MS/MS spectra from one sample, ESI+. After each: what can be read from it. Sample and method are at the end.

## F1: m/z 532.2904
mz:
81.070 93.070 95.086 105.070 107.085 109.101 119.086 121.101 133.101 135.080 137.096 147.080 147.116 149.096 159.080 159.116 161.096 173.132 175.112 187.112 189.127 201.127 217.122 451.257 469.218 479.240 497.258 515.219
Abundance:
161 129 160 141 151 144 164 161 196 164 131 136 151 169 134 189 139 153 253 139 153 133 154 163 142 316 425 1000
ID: By mass alone: 173.132 C13H17+, 159.116 C12H15+, 149.096 C10H13O+, 147.116 C11H15+, 137.096 C9H13O+, 135.080 C9H11O+, 133.101 C10H13+, 121.101 C9H13+, 119.086 C9H11+, 109.101 C8H13+, 107.085 C8H11+, 105.070 C8H9+, 95.086 C7H11+, 93.070 C7H9+, 81.070 C6H9+. No formula scored well. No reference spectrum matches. tR 539 s.

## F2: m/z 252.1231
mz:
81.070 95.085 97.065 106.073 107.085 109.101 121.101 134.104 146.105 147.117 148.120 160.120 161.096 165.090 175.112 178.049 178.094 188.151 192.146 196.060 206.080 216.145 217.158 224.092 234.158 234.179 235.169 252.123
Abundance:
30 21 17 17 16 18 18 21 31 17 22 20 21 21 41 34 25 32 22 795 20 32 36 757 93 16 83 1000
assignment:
- - - - - - - - - - - - - - [C12H15O+ loss of CH3NO3] [C9H8NO3+ loss of C4H10O] - - - [C9H10NO4+ loss of C4H8] - - - [C11H14NO4+ loss of C2H4] - - - [C13H18NO4+ precursor]
ID: Likely CCOC(=O)c1cc(C(=O)OCC)c(C)nc1C (C13H17NO4, [M+H]+). Class: Pyridines and derivatives. tR 542 s.
Ranked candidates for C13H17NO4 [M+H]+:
- CCOC(=O)c1cc(C(=O)OCC)c(C)nc1C: 70%
- diethyl 2-ethylpyridine-3,5-dicarboxylate, CCOC(=O)c1cnc(CC)c(C(=O)OCC)c1: 8%
- none of these: 22%

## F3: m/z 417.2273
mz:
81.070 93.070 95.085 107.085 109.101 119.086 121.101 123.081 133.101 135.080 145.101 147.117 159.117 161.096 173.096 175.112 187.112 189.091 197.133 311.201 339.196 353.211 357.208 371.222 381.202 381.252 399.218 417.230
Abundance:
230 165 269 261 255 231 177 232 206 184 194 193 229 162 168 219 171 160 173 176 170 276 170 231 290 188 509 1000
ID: Precursor loses CH2O2 to 371.222, CH2O2 + H2O to 353.211. By mass alone: 161.096 C11H13O+, 159.117 C12H15+, 147.117 C11H15+, 145.101 C11H13+, 135.080 C9H11O+, 133.101 C10H13+, 123.081 C8H11O+, 121.101 C9H13+, 119.086 C9H11+, 109.101 C8H13+, 107.085 C8H11+, 95.085 C7H11+, 93.070 C7H9+, 81.070 C6H9+. No formula scored well. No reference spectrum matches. tR 542 s.

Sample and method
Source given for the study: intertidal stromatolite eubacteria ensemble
MS platform: Q Exactive
Study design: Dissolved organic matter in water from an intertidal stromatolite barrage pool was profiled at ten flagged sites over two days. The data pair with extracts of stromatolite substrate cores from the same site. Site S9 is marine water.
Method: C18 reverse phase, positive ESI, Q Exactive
Material: pool water (dissolved organic matter)
Extract: methanol (100%)
Site: S1
Setting: stromatolite barrage pool
Dataset: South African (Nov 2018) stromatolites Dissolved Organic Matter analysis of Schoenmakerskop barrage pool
